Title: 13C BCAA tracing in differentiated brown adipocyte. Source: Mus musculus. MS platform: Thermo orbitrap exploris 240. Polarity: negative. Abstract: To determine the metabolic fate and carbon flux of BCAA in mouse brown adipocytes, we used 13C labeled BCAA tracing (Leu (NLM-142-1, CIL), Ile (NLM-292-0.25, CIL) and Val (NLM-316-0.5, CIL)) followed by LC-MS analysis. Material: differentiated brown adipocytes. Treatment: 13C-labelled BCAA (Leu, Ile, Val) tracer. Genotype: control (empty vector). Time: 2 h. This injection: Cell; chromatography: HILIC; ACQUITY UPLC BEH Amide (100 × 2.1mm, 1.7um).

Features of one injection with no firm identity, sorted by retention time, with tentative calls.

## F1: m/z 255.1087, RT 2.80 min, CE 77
59.014 (100) [C2H3O2-]  61.988 (18)  87.009 (24) [C3H3O3-]  144.967 (11)  149.036 (8)  154.948 (8)  171.093 (6)  172.958 (4)
-> Best ion formula, uncertain: C9H19O8-. This ion alone may not settle the call. Confidence 0.89. The spectrum may be mixed.

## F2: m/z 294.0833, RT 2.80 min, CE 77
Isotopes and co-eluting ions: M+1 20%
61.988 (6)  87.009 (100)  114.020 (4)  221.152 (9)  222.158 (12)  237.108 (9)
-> Ranked ion formulas (unconfirmed): C10H16NO9-, score 0.48. Fragments with one fitting formula: 87.009 C3H3O3-.

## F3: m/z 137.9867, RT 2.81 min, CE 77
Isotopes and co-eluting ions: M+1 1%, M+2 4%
79.957 (100)  80.965 (77) [HO3S- (loss of C2H3NO)]  93.973 (16)  119.976 (8) [C2H2NO3S- (loss of H2O)]  120.984 (5)  125.963 (5)  137.987 (77) [C2H4NO4S- (precursor)]
-> Tentatively 2-nitrosoethanesulfonic acid, O=NCCS(=O)(=O)O (C2H5NO4S, [M-H]-). Class: Organic sulfonic acids and derivatives. Confidence 0.52.
Candidates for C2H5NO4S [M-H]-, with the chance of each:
- 2-nitrosoethanesulfonic acid, O=NCCS(=O)(=O)O, p=52%
- other, p=48%

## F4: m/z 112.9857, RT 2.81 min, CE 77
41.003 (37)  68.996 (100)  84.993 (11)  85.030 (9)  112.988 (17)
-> Mass differences fit CO2 to 68.996. Fragments with one fitting formula: 41.003 C2HO-. The spectrum may be mixed.

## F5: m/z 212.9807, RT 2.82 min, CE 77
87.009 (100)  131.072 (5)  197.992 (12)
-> Ranked ion formulas (unconfirmed): C4H6O8P-, score 0.81. The first would be C4H7O8P as [M-H]-. Fragments with one fitting formula: 87.009 C3H3O3-. The spectrum may be mixed.

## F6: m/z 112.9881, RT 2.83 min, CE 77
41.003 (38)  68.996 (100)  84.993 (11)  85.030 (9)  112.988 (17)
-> Ion C4HO4-, likely [M-H]- of C4H2O4; structure open. The spectrum may be mixed.

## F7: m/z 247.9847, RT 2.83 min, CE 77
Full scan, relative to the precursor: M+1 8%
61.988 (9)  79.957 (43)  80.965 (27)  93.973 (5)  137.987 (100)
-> Likely inorganic or metal-containing ion. Confidence 0.80.

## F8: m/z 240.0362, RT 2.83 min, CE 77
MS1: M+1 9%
59.014 (39) [C2H3O2-]  61.988 (100)  79.957 (5)  159.035 (12)
-> Best ion formula, uncertain: C6H10NO9-. Confidence 0.51.

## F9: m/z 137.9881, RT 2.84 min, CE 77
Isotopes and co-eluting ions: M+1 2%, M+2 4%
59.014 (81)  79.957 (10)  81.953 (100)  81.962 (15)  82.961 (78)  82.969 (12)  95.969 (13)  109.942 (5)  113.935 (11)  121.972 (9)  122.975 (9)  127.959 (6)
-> Likely inorganic or metal-containing ion. Confidence 0.80.

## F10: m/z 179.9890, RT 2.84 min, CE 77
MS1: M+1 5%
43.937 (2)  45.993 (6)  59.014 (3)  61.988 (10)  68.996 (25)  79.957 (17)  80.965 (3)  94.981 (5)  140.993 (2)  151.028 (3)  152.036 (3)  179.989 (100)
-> Best ion formula, uncertain: C3F6NO-.

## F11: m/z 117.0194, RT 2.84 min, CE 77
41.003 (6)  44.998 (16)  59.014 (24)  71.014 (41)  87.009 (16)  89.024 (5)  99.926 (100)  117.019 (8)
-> The ion is C4H5O4-. The spectrum may be mixed.

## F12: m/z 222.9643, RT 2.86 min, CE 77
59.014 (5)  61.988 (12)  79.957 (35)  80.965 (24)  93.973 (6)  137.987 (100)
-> Likely inorganic or metal-containing ion. Confidence 0.80.

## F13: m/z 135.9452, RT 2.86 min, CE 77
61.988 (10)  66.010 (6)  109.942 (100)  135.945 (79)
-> Likely inorganic or metal-containing ion. Confidence 0.80.

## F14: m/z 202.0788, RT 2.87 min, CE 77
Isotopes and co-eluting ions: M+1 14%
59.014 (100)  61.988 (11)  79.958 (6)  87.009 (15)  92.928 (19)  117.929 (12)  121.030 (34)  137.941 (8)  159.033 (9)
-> Unknown.

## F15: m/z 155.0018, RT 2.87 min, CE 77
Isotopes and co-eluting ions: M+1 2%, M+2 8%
59.014 (100) [C2H3O2- (loss of CH4O3S)]  76.970 (5) [CHO2S- (loss of C2H6O3)]  87.009 (6) [C3H3O3- (loss of H4O2S)]
-> Tentatively Methanesulfonic acid, CS(=O)(=O)O (CH4O3S, [M+CH3COO]-). This ion alone may not settle the call. Confidence 0.58.
